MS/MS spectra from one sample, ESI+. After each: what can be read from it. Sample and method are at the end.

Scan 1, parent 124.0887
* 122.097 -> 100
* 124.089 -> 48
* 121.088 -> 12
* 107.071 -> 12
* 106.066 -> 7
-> Ion formula probably C6H10N3+. tR 27.0 min.

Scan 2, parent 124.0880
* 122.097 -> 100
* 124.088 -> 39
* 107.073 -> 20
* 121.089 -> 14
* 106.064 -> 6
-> Ion formula probably C6H10N3+. The call may need more than this one scan. tR 27.4 min.

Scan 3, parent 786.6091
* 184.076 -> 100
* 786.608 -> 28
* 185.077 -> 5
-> Ion formula probably C44H85NO8P+. Likely class: Glycerophospholipids. Estimated probability 0.81. tR 29.9 min.

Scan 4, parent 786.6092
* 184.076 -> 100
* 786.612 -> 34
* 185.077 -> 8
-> Ion formula probably C44H85NO8P+. Likely class: Glycerophospholipids. Estimated probability 0.81. tR 29.7 min.

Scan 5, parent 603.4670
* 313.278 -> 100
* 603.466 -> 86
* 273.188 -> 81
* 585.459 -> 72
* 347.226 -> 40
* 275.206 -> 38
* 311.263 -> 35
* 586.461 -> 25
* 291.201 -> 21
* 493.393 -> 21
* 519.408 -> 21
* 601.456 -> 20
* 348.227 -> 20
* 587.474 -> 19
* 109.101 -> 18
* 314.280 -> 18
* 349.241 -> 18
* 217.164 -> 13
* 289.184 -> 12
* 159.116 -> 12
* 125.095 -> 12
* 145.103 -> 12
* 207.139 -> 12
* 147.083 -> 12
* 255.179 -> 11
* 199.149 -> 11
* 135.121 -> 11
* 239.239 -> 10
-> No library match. No formula scored well. Precursor loses H2O to 585.459. Fragments with one fitting formula: 145.103 C11H13+. tR 21.5 min.

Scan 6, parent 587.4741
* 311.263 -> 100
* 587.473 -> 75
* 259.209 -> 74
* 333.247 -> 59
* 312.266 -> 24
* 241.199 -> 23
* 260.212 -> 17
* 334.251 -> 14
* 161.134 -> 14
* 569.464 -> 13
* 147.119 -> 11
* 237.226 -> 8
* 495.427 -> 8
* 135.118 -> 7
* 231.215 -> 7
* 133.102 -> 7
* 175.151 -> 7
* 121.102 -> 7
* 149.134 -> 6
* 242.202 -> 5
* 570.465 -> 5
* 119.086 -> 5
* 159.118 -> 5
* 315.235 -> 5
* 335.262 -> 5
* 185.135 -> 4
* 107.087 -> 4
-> Ion C37H63O5+, likely [M+H]+ of C37H62O5; structure open. Likely class: Glycerolipids. Estimated probability 0.99. tR 21.9 min.
Peak assignments: 587.473: C37H63O5+ (precursor) | 569.464: C37H61O4+ | 495.427: C34H55O2+ | 335.262: C21H35O3+ | 333.247: C21H33O3+ | 315.235: C21H31O2+ | 311.263: C19H35O3+ | 259.209: C18H27O+ | 241.199: C18H25+ | 237.226: C16H29O+ | 231.215: C17H27+ | 185.135: C14H17+ | 175.151: C13H19+ | 161.134: C12H17+ | 159.118: C12H15+ | 149.134: C11H17+ | 147.119: C11H15+ | 135.118: C10H15+ | 133.102: C10H13+ | 121.102: C9H13+ | 119.086: C9H11+ | 107.087: C8H11+

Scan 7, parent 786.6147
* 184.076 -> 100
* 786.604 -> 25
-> Ion formula C44H85NO8P+; adduct and structure open. Likely class: Glycerophospholipids. This scan alone may not settle the call. Estimated probability 0.96. tR 29.4 min.

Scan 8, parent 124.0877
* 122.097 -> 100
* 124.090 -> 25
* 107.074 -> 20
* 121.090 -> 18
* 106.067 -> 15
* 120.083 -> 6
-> Ion formula probably C6H10N3+. The call may need more than this one scan. Some main peaks are unassigned, so the spectrum may be mixed. tR 26.5 min.

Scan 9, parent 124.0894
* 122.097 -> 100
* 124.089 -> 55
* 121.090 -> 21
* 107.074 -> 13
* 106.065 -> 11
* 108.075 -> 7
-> Ion formula probably C6H10N3+. tR 28.2 min.

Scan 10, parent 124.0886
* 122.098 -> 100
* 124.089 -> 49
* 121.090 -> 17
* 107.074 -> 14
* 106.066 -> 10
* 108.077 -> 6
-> Ion formula probably C6H10N3+. tR 27.7 min.

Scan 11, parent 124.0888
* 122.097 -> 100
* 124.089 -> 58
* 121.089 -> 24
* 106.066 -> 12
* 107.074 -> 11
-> Ion formula probably C6H10N3+. tR 27.2 min.

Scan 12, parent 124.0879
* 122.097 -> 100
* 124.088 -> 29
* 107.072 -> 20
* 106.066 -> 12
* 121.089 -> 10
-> Ion formula probably C6H10N3+. The call may need more than this one scan. Some main peaks are unassigned, so the spectrum may be mixed. tR 27.3 min.

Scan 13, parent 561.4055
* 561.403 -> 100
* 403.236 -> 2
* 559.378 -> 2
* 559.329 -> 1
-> Ion formula probably C28H58NaO9+. Another ion of the same compound would help confirm this. tR 20.9 min.

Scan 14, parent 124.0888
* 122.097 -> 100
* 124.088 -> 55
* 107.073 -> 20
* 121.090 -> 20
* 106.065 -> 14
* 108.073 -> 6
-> Ion formula probably C6H10N3+. tR 28.1 min.

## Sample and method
Species: Desmonostoc sp.
MS platform: impact
This injection: fraction: BA7; strain: Cc2 (strain 142)
Data set: Fractionation of strain 142 and 5
